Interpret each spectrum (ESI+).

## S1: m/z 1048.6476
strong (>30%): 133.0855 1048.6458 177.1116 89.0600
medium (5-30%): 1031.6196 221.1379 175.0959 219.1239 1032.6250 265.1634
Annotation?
Losses from the precursor: NH3 to 1031.6196. By mass alone: 89.0600 C4H9O2+. Retention time: 4.0 min.

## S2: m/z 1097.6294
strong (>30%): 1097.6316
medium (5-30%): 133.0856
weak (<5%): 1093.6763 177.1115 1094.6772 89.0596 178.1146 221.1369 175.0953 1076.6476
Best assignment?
By mass alone: 133.0856 C6H13O3+, 89.0596 C4H9O2+. Retention time: 4.0 min.

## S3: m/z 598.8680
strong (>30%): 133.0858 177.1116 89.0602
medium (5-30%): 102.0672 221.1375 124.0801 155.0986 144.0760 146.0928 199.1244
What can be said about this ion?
By mass alone: 144.0760 C5H10N3O2+, 133.0858 C6H13O3+, 89.0602 C4H9O2+. Retention time: 4.0 min.

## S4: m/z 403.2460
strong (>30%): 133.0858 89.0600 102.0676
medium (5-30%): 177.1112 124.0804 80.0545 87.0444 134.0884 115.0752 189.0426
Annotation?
By mass alone: 133.0858 C6H13O3+, 115.0752 C6H11O2+, 89.0600 C4H9O2+, 87.0444 C4H7O2+. Retention time: 4.1 min.

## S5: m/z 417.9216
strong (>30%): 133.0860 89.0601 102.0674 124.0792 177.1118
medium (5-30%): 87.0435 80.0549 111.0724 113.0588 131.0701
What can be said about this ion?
By mass alone: 133.0860 C6H13O3+, 131.0701 C6H11O3+, 89.0601 C4H9O2+, 87.0435 C4H7O2+. Retention time: 4.1 min.

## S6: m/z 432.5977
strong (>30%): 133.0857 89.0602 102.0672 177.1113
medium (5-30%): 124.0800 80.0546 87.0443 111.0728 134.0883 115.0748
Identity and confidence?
By mass alone: 133.0857 C6H13O3+, 89.0602 C4H9O2+, 87.0443 C4H7O2+. Retention time: 4.2 min.

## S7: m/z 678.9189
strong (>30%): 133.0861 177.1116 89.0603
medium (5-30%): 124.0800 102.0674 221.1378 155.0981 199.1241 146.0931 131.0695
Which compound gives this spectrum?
By mass alone: 133.0861 C6H13O3+, 89.0603 C4H9O2+. Retention time: 4.2 min.

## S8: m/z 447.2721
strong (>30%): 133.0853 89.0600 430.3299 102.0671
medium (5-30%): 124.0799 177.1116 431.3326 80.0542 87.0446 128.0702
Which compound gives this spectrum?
By mass alone: 128.0702 C6H10NO2+, 89.0600 C4H9O2+, 87.0446 C4H7O2+. Retention time: 4.2 min.

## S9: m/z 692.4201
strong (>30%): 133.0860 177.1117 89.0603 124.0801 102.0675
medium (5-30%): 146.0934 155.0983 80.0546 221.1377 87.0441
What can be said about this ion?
By mass alone: 133.0860 C6H13O3+, 87.0441 C4H7O2+. Retention time: 4.2 min.

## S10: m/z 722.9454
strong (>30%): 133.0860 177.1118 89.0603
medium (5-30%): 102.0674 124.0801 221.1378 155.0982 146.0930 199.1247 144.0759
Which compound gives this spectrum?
By mass alone: 144.0759 C5H10N3O2+, 133.0860 C6H13O3+, 89.0603 C4H9O2+. Retention time: 4.3 min.

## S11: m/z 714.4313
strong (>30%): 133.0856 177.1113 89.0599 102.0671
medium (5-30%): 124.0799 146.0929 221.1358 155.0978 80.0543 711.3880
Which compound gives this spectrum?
By mass alone: 133.0856 C6H13O3+, 89.0599 C4H9O2+. Retention time: 4.3 min.

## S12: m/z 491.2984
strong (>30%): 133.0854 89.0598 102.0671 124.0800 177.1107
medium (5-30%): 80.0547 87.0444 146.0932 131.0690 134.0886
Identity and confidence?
Tentative formulas, best first: C28H43O7+ 0.58. Top candidate: [M+H]+ of C28H42O7. Under C28H43O7+: assigned ions: 131.0690 C6H11O3+, 87.0444 C4H7O2+. Retention time: 4.3 min.

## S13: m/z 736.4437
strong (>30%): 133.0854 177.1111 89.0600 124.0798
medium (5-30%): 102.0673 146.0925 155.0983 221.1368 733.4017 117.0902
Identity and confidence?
By mass alone: 89.0600 C4H9O2+. Retention time: 4.3 min.

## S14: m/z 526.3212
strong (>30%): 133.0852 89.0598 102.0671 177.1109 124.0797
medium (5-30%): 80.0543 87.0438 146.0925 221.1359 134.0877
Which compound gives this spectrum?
By mass alone: 89.0598 C4H9O2+, 87.0438 C4H7O2+. Retention time: 4.3 min.

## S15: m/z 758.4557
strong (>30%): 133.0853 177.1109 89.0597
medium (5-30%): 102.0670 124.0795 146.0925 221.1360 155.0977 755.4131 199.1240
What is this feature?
By mass alone: 89.0597 C4H9O2+. Retention time: 4.3 min.

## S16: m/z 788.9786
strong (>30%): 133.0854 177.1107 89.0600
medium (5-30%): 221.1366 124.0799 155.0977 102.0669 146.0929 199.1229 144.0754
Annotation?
By mass alone: 144.0754 C5H10N3O2+, 89.0600 C4H9O2+. Retention time: 4.3 min.

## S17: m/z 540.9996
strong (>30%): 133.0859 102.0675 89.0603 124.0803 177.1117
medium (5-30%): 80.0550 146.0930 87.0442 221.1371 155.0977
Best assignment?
By mass alone: 133.0859 C6H13O3+, 89.0603 C4H9O2+, 87.0442 C4H7O2+. Retention time: 4.4 min.

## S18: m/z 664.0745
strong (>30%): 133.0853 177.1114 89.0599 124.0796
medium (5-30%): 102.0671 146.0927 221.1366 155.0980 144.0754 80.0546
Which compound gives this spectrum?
By mass alone: 144.0754 C5H10N3O2+, 89.0599 C4H9O2+. Retention time: 4.6 min.

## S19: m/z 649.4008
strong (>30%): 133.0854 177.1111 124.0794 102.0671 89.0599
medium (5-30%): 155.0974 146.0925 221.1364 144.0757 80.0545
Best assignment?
By mass alone: 144.0757 C5H10N3O2+, 89.0599 C4H9O2+. Retention time: 4.6 min.

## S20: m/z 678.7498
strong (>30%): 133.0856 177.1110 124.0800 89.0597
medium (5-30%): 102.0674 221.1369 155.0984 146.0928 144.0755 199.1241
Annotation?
By mass alone: 144.0755 C5H10N3O2+, 133.0856 C6H13O3+, 89.0597 C4H9O2+. Retention time: 4.6 min.

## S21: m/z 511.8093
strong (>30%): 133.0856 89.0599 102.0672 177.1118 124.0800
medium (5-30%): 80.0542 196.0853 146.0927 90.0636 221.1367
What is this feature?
By mass alone: 133.0856 C6H13O3+, 89.0599 C4H9O2+. Retention time: 4.6 min.

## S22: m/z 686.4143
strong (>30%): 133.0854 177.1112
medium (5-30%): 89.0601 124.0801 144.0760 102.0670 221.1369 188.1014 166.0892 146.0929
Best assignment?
By mass alone: 144.0760 C5H10N3O2+, 89.0601 C4H9O2+. Retention time: 4.6 min.

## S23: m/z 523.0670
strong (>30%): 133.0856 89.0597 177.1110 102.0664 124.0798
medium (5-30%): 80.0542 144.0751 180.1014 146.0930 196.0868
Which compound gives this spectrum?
By mass alone: 133.0856 C6H13O3+, 89.0597 C4H9O2+. Retention time: 4.6 min.

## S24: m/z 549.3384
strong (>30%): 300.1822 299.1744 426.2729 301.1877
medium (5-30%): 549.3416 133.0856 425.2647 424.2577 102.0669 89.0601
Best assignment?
By mass alone: 133.0856 C6H13O3+, 89.0601 C4H9O2+. Retention time: 4.7 min.

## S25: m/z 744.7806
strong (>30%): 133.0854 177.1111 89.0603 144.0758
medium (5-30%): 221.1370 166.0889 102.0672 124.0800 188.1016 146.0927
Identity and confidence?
By mass alone: 144.0758 C5H10N3O2+, 89.0603 C4H9O2+. Retention time: 4.7 min.

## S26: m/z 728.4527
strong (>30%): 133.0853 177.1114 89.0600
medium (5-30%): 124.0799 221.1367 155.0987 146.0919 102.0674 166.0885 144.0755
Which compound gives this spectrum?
By mass alone: 144.0755 C5H10N3O2+, 89.0600 C4H9O2+. Retention time: 4.7 min.

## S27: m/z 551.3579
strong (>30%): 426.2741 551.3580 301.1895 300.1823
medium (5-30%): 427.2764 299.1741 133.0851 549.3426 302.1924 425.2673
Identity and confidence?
Best ion formula, uncertain: C32H47N4O4+. Estimated probability 0.50. Retention time: 4.7 min.
Peak assignments: 551.3580 C32H47N4O4+ precursor; 426.2741 C25H36N3O3+; 425.2673 C27H37O4+; 301.1895 C18H25N2O2+; 300.1823 C18H24N2O2+•; 299.1741 C18H23N2O2+

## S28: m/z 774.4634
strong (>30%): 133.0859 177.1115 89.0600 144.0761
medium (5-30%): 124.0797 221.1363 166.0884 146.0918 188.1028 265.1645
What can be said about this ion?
By mass alone: 133.0859 C6H13O3+, 89.0600 C4H9O2+. Retention time: 4.7 min.

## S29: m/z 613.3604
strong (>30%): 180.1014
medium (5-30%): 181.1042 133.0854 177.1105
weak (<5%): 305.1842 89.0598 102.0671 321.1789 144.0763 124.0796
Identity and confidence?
Best ion formula, uncertain: C33H49N4O7+. Estimated probability 0.70. Retention time: 4.7 min.
Peak assignments: 305.1842 C17H25N2O3+; 180.1014 C10H14NO2+

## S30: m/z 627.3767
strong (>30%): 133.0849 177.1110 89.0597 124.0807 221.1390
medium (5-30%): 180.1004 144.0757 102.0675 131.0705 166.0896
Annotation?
By mass alone: 144.0757 C5H10N3O2+, 131.0705 C6H11O3+, 89.0597 C4H9O2+. Retention time: 4.7 min.

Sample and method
Sample origin: Homo sapiens
MS platform: maXis (Bruker Daltonics maXis series)
Preparation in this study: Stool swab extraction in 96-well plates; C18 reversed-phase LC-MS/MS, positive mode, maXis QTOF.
Dose: dilution factor 10
Material: human stool
Project: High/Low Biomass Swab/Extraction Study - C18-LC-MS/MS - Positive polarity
